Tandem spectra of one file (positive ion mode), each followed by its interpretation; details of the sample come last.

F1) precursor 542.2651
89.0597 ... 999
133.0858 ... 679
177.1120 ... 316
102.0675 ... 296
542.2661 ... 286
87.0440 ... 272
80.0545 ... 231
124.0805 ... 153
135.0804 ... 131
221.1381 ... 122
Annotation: Fragments with one fitting formula: 133.0858 C6H13O3+, 89.0597 C4H9O2+, 87.0440 C4H7O2+. RT = 3.5 min

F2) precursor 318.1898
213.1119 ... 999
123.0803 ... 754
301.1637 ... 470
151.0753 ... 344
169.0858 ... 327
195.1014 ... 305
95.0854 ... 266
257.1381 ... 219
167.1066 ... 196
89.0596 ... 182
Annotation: Neutral losses: NH3 to 301.1637. Ion C15H28NO6+, likely [M+NH4]+ of C15H24O6; structure open. Confidence 0.86. RT = 3.6 min

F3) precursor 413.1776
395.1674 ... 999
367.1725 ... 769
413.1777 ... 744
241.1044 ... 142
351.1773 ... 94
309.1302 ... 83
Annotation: Neutral losses: H2O to 395.1674, CH2O2 to 367.1725. Ion C18H30NaO9+, likely [M+Na]+ of C18H30O9; structure open. Confidence 0.78. RT = 3.2 min

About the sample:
Organism: Homo sapiens
Instrument: Q Exactive
Preparation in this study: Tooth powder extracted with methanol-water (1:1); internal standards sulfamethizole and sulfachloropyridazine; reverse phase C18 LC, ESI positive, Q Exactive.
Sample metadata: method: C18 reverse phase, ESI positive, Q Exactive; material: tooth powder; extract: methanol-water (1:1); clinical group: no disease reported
Data set: phase2 1000 teeth
MassIVE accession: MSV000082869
